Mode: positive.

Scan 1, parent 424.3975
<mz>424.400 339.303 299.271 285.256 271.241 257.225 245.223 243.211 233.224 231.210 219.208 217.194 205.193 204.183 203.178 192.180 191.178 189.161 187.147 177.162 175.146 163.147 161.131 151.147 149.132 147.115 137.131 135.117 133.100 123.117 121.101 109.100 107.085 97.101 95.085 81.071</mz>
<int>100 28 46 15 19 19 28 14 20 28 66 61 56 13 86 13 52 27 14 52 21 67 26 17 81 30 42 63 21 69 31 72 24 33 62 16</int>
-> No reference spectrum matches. Tentative formulas, best first: C30H50N+ 0.43. Low-mass fragments fit 135.117 C10H15+, 97.101 C7H13+, 81.071 C6H9+. tR 1171 s.

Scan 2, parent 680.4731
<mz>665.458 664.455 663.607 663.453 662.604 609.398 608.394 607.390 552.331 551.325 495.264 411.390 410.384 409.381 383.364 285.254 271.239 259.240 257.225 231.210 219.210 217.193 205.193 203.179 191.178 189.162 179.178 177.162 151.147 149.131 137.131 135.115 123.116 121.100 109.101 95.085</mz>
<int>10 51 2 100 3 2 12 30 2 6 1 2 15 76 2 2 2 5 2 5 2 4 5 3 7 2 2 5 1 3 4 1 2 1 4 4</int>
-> Best ion formula, uncertain: C42H67NO4P+. A better scan would help confirm this. tR 1173 s.
Annotated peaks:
- 95.085 = C7H11+
- 177.162 = C13H21+
- 191.178 = C14H23+
- 205.193 = C15H25+
- 217.193 = C16H25+
- 231.210 = C17H27+
- 259.240 = C19H31+
- 409.381 = C30H49+
- 551.325 = C34H48O4P+
- 607.390 = C38H56O4P+ (loss of C4H11N)
- 663.453 = C42H64O4P+ (loss of NH3)
- 664.455 = C41H63NO4P+ (loss of CH4)

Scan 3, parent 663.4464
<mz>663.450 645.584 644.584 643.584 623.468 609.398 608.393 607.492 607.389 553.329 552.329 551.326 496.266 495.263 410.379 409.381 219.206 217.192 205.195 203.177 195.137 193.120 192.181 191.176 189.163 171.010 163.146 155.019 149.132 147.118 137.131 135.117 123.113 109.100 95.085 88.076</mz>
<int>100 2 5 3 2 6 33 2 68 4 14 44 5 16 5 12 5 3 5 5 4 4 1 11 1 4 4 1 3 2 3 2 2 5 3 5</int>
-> [M+H]+ of C42H63O4P; best candidate, uncertain: Tris(2,4-di-tert-butylphenyl)phosphate, CC(C)(C)c1ccc(OP(=O)(Oc2ccc(C(C)(C)C)cc2C(C)(C)C)Oc2ccc(C(C)(C)C)cc2C(C)(C)C)c(C(C)(C)C)c1. A better scan would help confirm this. tR 1175 s.
Ranked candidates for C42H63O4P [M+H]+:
- 0.61 Tris(2,4-di-tert-butylphenyl)phosphate, CC(C)(C)c1ccc(OP(=O)(Oc2ccc(C(C)(C)C)cc2C(C)(C)C)Oc2ccc(C(C)(C)C)cc2C(C)(C)C)c(C(C)(C)C)c1
- 0.39 other
Annotated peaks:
- 95.085 = C7H11+
- 109.100 = C8H13+
- 137.131 = C10H17+
- 149.132 = C11H17+
- 163.146 = C12H19+
- 203.177 = C15H23+
- 205.195 = C15H25+
- 217.192 = C16H25+
- 409.381 = C30H49+
- 495.263 = C30H40O4P+
- 551.326 = C34H48O4P+
- 607.389 = C38H56O4P+ (loss of C4H8)
- 663.450 = precursor

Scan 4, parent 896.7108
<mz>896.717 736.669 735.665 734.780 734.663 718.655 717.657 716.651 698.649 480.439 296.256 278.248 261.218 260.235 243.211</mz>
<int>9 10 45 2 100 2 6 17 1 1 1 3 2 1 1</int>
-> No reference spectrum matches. No formula scored well. Losses from the precursor: C6H10O5 to 734.663, C6H12O6 to 716.651. tR 1178 s.

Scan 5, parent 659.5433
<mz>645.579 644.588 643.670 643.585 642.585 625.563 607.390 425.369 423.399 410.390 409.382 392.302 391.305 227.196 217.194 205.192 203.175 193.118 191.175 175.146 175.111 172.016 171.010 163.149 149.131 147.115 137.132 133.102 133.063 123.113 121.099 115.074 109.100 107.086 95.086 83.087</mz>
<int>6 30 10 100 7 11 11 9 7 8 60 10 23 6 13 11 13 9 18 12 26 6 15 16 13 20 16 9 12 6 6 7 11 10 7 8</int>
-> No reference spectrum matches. No formula scored well. Low-mass fragments fit 163.149 C12H19+, 83.087 C6H11+. tR 1180 s.

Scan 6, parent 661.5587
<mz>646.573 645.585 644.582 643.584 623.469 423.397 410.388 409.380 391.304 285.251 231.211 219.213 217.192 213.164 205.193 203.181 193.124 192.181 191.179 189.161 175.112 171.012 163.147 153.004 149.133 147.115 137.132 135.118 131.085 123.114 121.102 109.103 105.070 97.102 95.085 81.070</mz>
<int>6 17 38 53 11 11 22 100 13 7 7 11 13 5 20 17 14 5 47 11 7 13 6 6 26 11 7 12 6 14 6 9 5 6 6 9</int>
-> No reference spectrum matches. No formula scored well. Low-mass fragments fit 149.133 C11H17+, 135.118 C10H15+, 121.102 C9H13+, 97.102 C7H13+. tR 1196 s.

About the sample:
Mass spectrometer: Maxis II q-TOF
Preparation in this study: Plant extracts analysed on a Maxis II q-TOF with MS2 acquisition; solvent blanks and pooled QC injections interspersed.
This injection: run type: pooled QC
Study: Various plant parts
